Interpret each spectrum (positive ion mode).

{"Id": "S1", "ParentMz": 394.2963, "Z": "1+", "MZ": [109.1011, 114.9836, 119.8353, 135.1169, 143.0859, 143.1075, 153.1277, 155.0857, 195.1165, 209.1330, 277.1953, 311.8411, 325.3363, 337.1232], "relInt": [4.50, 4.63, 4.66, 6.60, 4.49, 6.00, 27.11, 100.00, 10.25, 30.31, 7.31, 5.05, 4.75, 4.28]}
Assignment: Ranked ion formulas (unconfirmed): C23H40NO4+ 0.76. Under C23H40NO4+: main product ions: 277.1953 C21H25+, 209.1330 C16H17+, 195.1165 C15H15+, 155.0857 C12H11+, 153.1277 C10H17O+, 143.1075 C8H15O2+, 143.0859 C11H11+, 135.1169 C10H15+, 109.1011 C8H13+. Retention 3.1 min.

{"Id": "S2", "ParentMz": 381.1183, "Z": "1+", "MZ": [85.0285, 192.0429, 220.0370, 235.0603], "relInt": [3.72, 2.44, 10.42, 100.00], "assignment": ["", "", "C11H8O5+•", "C12H11O5+"]}
Assignment: Likely formula C18H20O9 ([M+H]+, ion C18H21O9+). Estimated probability 0.72. Retention 3.1 min.

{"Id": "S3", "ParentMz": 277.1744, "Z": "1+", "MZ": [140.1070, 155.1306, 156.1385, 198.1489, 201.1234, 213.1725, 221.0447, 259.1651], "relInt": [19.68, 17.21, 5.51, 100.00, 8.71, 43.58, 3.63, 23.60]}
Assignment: Losses from the precursor: H2O to 259.1651. Ranked ion formulas (unconfirmed): C12H25N2O5+ 0.75. Top candidate: [M+H]+ of C12H24N2O5. Under C12H25N2O5+: fragments: 259.1651 C12H23N2O4+, 201.1234 C9H17N2O3+, 198.1489 C11H20NO2+, 156.1385 C9H18NO+, 140.1070 C8H14NO+. Retention 3.1 min.

{"Id": "S4", "ParentMz": 259.1652, "Z": "1+", "MZ": [95.0856, 140.1069, 143.0856, 155.1305, 156.1383, 161.1333, 173.0715, 179.1434, 196.1698, 198.1489, 201.1241, 213.1725, 214.1804, 259.1659], "relInt": [6.12, 17.11, 10.79, 15.36, 2.66, 5.72, 2.59, 7.03, 21.06, 100.00, 8.07, 50.10, 8.34, 26.32], "assignment": ["C7H11+", "C8H14NO+", "C11H11+", "", "", "", "", "", "", "C11H20NO2+ loss of CH3NO2", "C9H17N2O3+ loss of C3H6O", "", "", "C12H23N2O4+ precursor"]}
Assignment: Likely formula C12H22N2O4 ([M+H]+, ion C12H23N2O4+). Class: Carboxylic acids and derivatives. Estimated probability 0.84. Retention 3.2 min.
Chance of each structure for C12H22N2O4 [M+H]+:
- Lorbamate, CCCC(C)(COC(N)=O)COC(=O)NC1CC1 (0.47)
- CC1(C)CC(NC(=O)O)CC(C)(CNC(=O)O)C1 (0.08)
- something else (0.45)

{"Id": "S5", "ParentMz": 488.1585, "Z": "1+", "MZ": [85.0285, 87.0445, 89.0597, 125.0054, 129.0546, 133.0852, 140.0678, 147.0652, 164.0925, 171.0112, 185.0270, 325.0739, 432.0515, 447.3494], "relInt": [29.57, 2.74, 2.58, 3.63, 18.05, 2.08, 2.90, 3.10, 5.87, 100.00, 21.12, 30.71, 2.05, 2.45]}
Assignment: Small ions: 85.0285 C4H5O2+. Ranked ion formulas (unconfirmed): C21H30NO10S+ 0.25. Retention 3.2 min.

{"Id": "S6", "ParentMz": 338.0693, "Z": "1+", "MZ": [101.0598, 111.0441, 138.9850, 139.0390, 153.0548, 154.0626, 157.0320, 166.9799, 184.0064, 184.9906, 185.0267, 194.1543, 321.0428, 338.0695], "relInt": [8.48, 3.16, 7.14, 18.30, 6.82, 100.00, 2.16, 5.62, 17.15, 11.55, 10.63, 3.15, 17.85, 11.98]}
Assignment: Losses from the precursor: NH3 to 321.0428. Ranked ion formulas (unconfirmed): C15H16NO6S+ 0.84. Under C15H16NO6S+: fragment formulas: 321.0428 C15H13O6S+, 185.0267 C8H9O3S+, 184.9906 C7H5O4S+, 184.0064 C7H6NO3S+, 153.0548 C8H9O3+, 139.0390 C7H7O3+, 101.0598 C5H9O2+. Retention 3.2 min.

{"Id": "S7", "ParentMz": 311.2011, "Z": "1+", "MZ": [101.0597, 102.0631, 121.1013, 125.0056, 139.1118, 140.0468, 153.0007, 171.0111, 171.0804, 185.0965, 197.0962, 211.1118, 223.1122, 311.2014], "relInt": [9.44, 4.40, 4.42, 17.37, 56.45, 5.39, 7.07, 100.00, 30.64, 5.85, 26.20, 14.81, 4.92, 20.20], "assignment": ["C5H9O2+", "", "C9H13+", "", "C9H15O+", "", "", "", "C12H11O+", "C13H13O+", "C14H13O+", "C15H15O+", "C16H15O+ loss of C5H12O", "C21H27O2+ precursor"]}
Assignment: Likely formula C21H26O2 ([M+H]+, ion C21H27O2+). Estimated probability 0.76. Retention 3.2 min.
Chance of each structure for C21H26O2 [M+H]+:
- CC#Cc1cc2c(cc1O)CCC1C2CCC2(C)C(O)CCC12 (0.14)
- Cc1cc2cc3c(cc2o1)CCC1C3CCC2(C)C(O)CCC12 (0.09)
- Altrenogest, C=CCC1(O)CCC2C3CCC4=CC(=O)CCC4=C3C=CC21C (0.08)
- something else (0.69)

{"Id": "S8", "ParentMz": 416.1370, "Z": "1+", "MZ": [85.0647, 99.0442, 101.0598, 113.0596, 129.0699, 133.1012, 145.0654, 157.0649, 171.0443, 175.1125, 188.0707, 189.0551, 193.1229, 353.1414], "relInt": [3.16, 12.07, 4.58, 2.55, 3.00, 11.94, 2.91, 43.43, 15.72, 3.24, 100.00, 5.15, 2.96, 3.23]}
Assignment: Small ions: 133.1012 C10H13+. Ranked ion formulas (unconfirmed): C18H26NO8S+ 0.33. Retention 3.3 min.

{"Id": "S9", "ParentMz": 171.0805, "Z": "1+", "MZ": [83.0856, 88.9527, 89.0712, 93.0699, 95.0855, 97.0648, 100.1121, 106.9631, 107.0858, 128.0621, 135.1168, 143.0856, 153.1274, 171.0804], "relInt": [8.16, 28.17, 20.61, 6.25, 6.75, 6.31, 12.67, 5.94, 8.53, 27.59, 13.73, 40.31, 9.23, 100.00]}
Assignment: Composition C12H11O+; not identified further. Retention 3.3 min.

{"Id": "S10", "ParentMz": 363.2172, "Z": "1+", "MZ": [81.0701, 99.0806, 109.1012, 149.0236, 157.0649, 159.0805, 171.0806, 173.0963, 183.0806, 201.0912, 211.1119, 223.1122, 229.1226, 309.1845], "relInt": [66.46, 100.00, 17.13, 23.23, 17.90, 21.46, 99.12, 25.42, 87.16, 94.38, 58.84, 25.07, 67.92, 21.15], "assignment": ["C6H9+", "C6H11O+", "C8H13+", "C8H5O3+", "C11H9O+", "C11H11O+", "C12H11O+", "C12H13O+", "C13H11O+", "C13H13O2+", "", "", "C15H17O2+", "C21H25O2+ loss of 3 H2O"]}
Assignment: Likely formula C21H30O5 ([M+H]+, ion C21H31O5+). Estimated probability 0.78. Retention 3.3 min.

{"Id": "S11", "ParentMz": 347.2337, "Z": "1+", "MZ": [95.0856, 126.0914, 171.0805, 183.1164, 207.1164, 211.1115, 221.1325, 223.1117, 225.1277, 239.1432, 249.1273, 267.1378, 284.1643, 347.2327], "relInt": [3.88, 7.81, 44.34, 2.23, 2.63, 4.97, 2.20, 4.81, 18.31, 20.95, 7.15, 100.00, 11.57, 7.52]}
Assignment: Best ion formula, uncertain: C20H31N2O3+. Some main peaks are unassigned, so the spectrum may be mixed. Retention 3.3 min.

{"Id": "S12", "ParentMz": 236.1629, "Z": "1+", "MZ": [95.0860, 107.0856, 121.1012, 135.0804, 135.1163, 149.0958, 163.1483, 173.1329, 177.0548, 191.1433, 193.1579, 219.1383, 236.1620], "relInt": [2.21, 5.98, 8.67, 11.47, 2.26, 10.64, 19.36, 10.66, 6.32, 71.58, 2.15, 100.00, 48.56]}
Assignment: Small ions: 163.1483 C12H19+, 121.1012 C9H13+, 107.0856 C8H11+. Retention 3.3 min.

{"Id": "S13", "ParentMz": 207.0956, "Z": "1+", "MZ": [151.0326, 166.1228, 207.0952], "relInt": [100.00, 20.69, 24.30], "assignment": ["C7H7N2S+ loss of C4H8", "", "C11H15N2S+ precursor"]}
Assignment: Likely formula C11H14N2S ([M+H]+, ion C11H15N2S+). Estimated probability 0.88. Retention 3.4 min.
Chance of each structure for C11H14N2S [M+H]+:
- 2-butylsulfanyl-1H-benzimidazole, CCCCSc1nc2ccccc2[nH]1 (0.10)
- C=C(C)C1CNSc2ccccc2N1 (0.03)
- something else (0.87)

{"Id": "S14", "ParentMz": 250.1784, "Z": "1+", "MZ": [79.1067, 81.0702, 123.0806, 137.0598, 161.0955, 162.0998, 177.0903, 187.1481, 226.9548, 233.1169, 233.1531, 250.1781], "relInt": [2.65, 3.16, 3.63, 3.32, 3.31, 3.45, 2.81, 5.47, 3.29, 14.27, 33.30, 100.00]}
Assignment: Losses from the precursor: NH3 to 233.1531. Small ions: 81.0702 C6H9+. Retention 3.4 min.

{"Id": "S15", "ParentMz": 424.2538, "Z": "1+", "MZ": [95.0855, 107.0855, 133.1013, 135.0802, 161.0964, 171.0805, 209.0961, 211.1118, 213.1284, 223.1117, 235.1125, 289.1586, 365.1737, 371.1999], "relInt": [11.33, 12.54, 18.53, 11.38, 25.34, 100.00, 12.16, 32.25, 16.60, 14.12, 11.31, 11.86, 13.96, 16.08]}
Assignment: Small ions: 133.1013 C10H13+, 107.0855 C8H11+, 95.0855 C7H11+. Retention 3.4 min.

{"Id": "S16", "ParentMz": 282.1709, "Z": "1+", "MZ": [81.0700, 84.0811, 95.0856, 109.0649, 114.0913, 126.0914, 143.0855, 171.0805, 225.1276, 239.1432, 249.1269, 267.1377], "relInt": [2.17, 2.35, 2.67, 2.52, 5.34, 12.67, 2.04, 100.00, 33.33, 13.05, 5.79, 60.11], "assignment": ["", "", "", "", "C6H12NO+", "C7H12NO+", "", "C12H11O+", "", "", "", ""]}
Assignment: Best ion formula, uncertain: C15H24NO4+. Estimated probability 0.55. Retention 3.4 min.
Chance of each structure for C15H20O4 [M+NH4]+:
- 6beta-hydroxytomentosin, C=C1C(=O)OC2CC(C)C(CCC(C)=O)=CC(O)C12 (0.30)
- something else (0.70)

{"Id": "S17", "ParentMz": 311.1381, "Z": "1+", "MZ": [103.0542, 117.0699, 120.0445, 131.0493, 133.0650, 146.0600, 162.0551, 190.0502, 207.1166, 234.0915, 252.1021, 276.1017, 294.1116, 311.1380], "relInt": [6.93, 4.22, 5.75, 100.00, 3.09, 10.65, 5.36, 4.86, 2.59, 22.35, 8.26, 76.42, 8.58, 22.27], "assignment": ["C8H7+", "C9H9+", "C7H6NO+", "C9H7O+", "", "C9H8NO+", "C9H8NO2+", "C10H8NO3+", "", "C16H12NO+ loss of C2H7NO2", "C16H14NO2+ loss of C2H5NO", "C18H14NO2+ loss of H2O + NH3", "C18H16NO3+ loss of NH3", "C18H19N2O3+ precursor"]}
Assignment: Likely formula C18H18N2O3 ([M+H]+, ion C18H19N2O3+). Estimated probability 0.83. Retention 3.4 min.

{"Id": "S18", "ParentMz": 378.2644, "Z": "1+", "MZ": [118.0863, 135.1169, 145.0648, 153.1276, 157.0650, 171.0813, 197.0966, 209.0963, 211.1117, 261.1632, 279.1728, 297.1837, 344.0565, 378.2647], "relInt": [6.08, 18.95, 6.79, 100.00, 89.84, 7.65, 15.12, 6.00, 36.06, 6.20, 42.70, 55.62, 13.85, 33.59], "assignment": ["C5H12NO2+", "C10H15+", "C10H9O+", "C10H17O+", "C11H9O+", "C12H11O+", "C14H13O+", "", "", "C20H21+", "C20H23O+ loss of C2H13NO3", "C20H25O2+ loss of C2H11NO2", "", "C22H36NO4+ precursor"]}
Assignment: Best ion formula, uncertain: C22H36NO4+. Estimated probability 0.87. Retention 3.4 min.

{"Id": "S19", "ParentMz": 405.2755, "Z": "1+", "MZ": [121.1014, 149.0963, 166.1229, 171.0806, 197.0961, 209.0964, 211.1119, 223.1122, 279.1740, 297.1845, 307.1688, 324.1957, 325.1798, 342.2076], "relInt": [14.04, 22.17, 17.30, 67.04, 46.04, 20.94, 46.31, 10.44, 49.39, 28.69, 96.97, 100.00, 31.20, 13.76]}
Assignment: Small ions: 121.1014 C9H13+. Ranked ion formulas (unconfirmed): C23H37N2O4+ 0.24. Retention 3.5 min.

{"Id": "S20", "ParentMz": 368.2206, "Z": "1+", "MZ": [126.0913, 133.1012, 147.1169, 155.0858, 171.0806, 175.1119, 192.1384, 197.0963, 211.1120, 223.1119, 235.1120, 237.1276, 333.1857, 368.2201], "relInt": [4.05, 10.30, 9.09, 6.60, 17.11, 11.91, 6.03, 3.78, 6.42, 4.81, 2.92, 3.23, 5.21, 100.00], "assignment": ["C7H12NO+", "C10H13+", "C11H15+", "C12H11+", "C12H11O+", "C12H15O+", "C12H18NO+", "C14H13O+", "C15H15O+", "C16H15O+", "C17H15O+", "C17H17O+", "C23H25O2+ loss of H2O + NH3", "C23H30NO3+ precursor"]}
Assignment: Best ion formula, uncertain: C23H30NO3+. Estimated probability 0.60. Retention 3.5 min.

{"Id": "S21", "ParentMz": 302.1742, "Z": "1+", "MZ": [81.0701, 171.0806, 181.1010, 197.0960, 207.1172, 210.1043, 223.1119, 225.1277, 239.1433, 240.1962, 249.1276, 267.1378], "relInt": [6.11, 46.83, 2.16, 3.80, 3.23, 2.74, 2.24, 100.00, 8.83, 3.02, 4.04, 57.76], "assignment": ["C6H9+", "C12H11O+", "", "", "", "", "", "C16H17O+ loss of C2H7NO2", "C17H19O+ loss of CH5NO2", "", "C18H17O+ loss of 2 H2O + NH3", "C18H19O2+ loss of H2O + NH3"]}
Assignment: Best ion formula, uncertain: C18H24NO3+. Estimated probability 0.81. Retention 3.5 min.

{"Id": "S22", "ParentMz": 324.1597, "Z": "1+", "MZ": [89.0598, 145.1223, 171.0804, 183.1022, 197.0963, 209.0963, 211.1120, 223.1122, 271.1690, 279.1743, 279.2159, 289.1819, 307.1682, 324.1573], "relInt": [12.96, 10.29, 10.41, 6.50, 10.03, 22.84, 35.60, 7.70, 11.46, 18.59, 8.95, 13.44, 25.39, 100.00], "assignment": ["", "C8H17O2+", "C12H11O+", "C10H15O3+", "C14H13O+", "C15H13O+", "C15H15O+", "C16H15O+", "C18H23O2+ loss of NNaO", "", "", "", "", "C18H23NNaO3+ precursor"]}
Assignment: Best ion formula, uncertain: C18H23NNaO3+. Another ion of the same compound would help confirm this. Estimated probability 0.52. Retention 3.6 min.

{"Id": "S23", "ParentMz": 342.2056, "Z": "1+", "MZ": [86.0966, 171.0806, 183.1128, 197.0965, 197.1286, 209.0964, 211.1118, 223.1117, 225.1595, 249.1276, 279.1744, 307.1686, 324.1957, 325.1862], "relInt": [29.76, 50.68, 20.76, 24.34, 36.21, 61.67, 100.00, 26.78, 15.38, 17.55, 52.59, 62.06, 13.40, 13.56], "assignment": ["C5H12N+", "C12H11O+", "", "C14H13O+", "", "C15H13O+", "C15H15O+", "C16H15O+", "", "C18H17O+ loss of C3H11NO2", "C20H23O+ loss of CH5NO2", "C21H23O2+ loss of H2O + NH3", "C21H26NO2+ loss of H2O", ""]}
Assignment: Best ion formula, uncertain: C21H28NO3+. Estimated probability 0.80. Retention 3.6 min.

{"Id": "S24", "ParentMz": 408.2739, "Z": "1+", "MZ": [127.1118, 151.1120, 155.1067, 171.0806, 211.1122, 223.1121, 225.1281, 229.1225, 241.1224, 291.1738, 309.1845, 327.1954, 363.2308, 408.2701], "relInt": [51.73, 13.54, 53.08, 99.59, 59.12, 97.04, 20.83, 20.16, 43.14, 30.96, 82.66, 100.00, 8.38, 8.56], "assignment": ["C8H15O+", "C10H15O+", "C9H15O2+", "C12H11O+", "C15H15O+", "C16H15O+", "", "", "", "C21H23O+", "C21H25O2+ loss of C2H13NO3", "C21H27O3+ loss of C2H11NO2", "", "C23H38NO5+ precursor"]}
Assignment: Best ion formula, uncertain: C23H38NO5+. Estimated probability 0.51. Retention 3.6 min.

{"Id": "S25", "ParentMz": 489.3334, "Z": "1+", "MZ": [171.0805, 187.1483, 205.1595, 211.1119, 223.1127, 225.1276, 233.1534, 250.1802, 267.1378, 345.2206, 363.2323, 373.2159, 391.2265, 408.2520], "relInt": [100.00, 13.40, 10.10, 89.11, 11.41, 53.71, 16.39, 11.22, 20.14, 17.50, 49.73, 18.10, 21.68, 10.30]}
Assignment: Ranked ion formulas (unconfirmed): C28H45N2O5+ 0.36. Retention 3.6 min.

{"Id": "S26", "ParentMz": 444.2749, "Z": "1+", "MZ": [95.0494, 95.0856, 107.0855, 171.0805, 187.1481, 205.1590, 211.1119, 223.1121, 225.1277, 233.1539, 267.1380, 345.2213, 363.2319, 391.2279], "relInt": [7.82, 13.01, 8.95, 100.00, 13.21, 10.88, 66.55, 14.09, 45.61, 10.33, 16.78, 10.57, 19.84, 7.90], "assignment": ["C6H7O+", "C7H11+", "C8H11+", "C12H11O+", "C14H19+", "C14H21O+", "C15H15O+", "C16H15O+", "C16H17O+", "C15H21O2+", "C18H19O2+", "C25H29O+ loss of CH9NO4", "C25H31O2+ loss of CH7NO3", "C26H31O3+ loss of 2 H2O + NH3"]}
Assignment: Best ion formula, uncertain: C26H38NO5+. Estimated probability 0.85. Retention 3.6 min.

{"Id": "S27", "ParentMz": 266.2114, "Z": "1+", "MZ": [81.0701, 87.0442, 95.0856, 107.0856, 109.0650, 121.1013, 133.1014, 135.1170, 179.0705, 189.1638, 213.1640, 231.1383, 231.1744, 249.1487], "relInt": [38.33, 100.00, 29.10, 28.30, 27.42, 31.05, 29.47, 45.80, 37.13, 40.67, 29.52, 45.24, 35.18, 42.16], "assignment": ["C6H9+", "C4H7O2+", "C7H11+", "C8H11+", "C7H9O+", "C9H13+", "C10H13+", "C10H15+", "", "C14H21+ loss of C2H7NO2", "C16H21+ loss of 2 H2O + NH3", "", "C16H23O+ loss of H2O + NH3", ""]}
Assignment: Best ion formula, uncertain: C16H28NO2+. Estimated probability 0.84. Retention 3.6 min.

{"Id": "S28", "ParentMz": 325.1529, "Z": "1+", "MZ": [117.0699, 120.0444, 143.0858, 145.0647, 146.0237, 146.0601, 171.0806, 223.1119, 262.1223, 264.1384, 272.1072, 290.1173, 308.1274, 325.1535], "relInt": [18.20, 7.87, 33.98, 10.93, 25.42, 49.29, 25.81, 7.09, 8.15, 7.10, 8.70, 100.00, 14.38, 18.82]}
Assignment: Losses from the precursor: NH3 to 308.1274, H2O + NH3 to 290.1173. Small ions: 143.0858 C11H11+, 117.0699 C9H9+. Ranked ion formulas (unconfirmed): C19H21N2O3+ 0.43. Retention 3.6 min.

{"Id": "S29", "ParentMz": 315.1964, "Z": "1+", "MZ": [95.0855, 139.1119, 149.0599, 152.0706, 153.0743, 157.0650, 164.0704, 171.0806, 183.0806, 197.0960, 209.0963, 223.1124, 279.1747, 297.1861], "relInt": [6.13, 19.73, 12.74, 8.70, 7.29, 100.00, 7.03, 8.76, 6.74, 7.39, 10.38, 6.81, 10.74, 7.62], "assignment": ["C7H11+", "C9H15O+", "C9H9O2+", "", "", "C11H9O+", "", "C12H11O+", "C13H11O+", "C14H13O+", "", "", "C20H23O+ loss of 2 H2O", "C20H25O2+ loss of H2O"]}
Assignment: Likely formula C20H26O3 ([M+H]+, ion C20H27O3+). Estimated probability 0.89. Retention 3.6 min.
Chance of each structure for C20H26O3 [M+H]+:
- Estradiol acetate, CC(=O)Oc1ccc2c(c1)CCC1C2CCC2(C)C(O)CCC12 (0.24)
- something else (0.76)

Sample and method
Sample origin: Amycolatopsis
MS platform: Q-Exactive
Study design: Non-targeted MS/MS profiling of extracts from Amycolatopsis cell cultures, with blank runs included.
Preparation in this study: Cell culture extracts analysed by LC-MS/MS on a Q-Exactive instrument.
Sample: method: Q-Exactive LC-MS/MS; material: cell culture extract
Project: Amycolatopsis Extracts
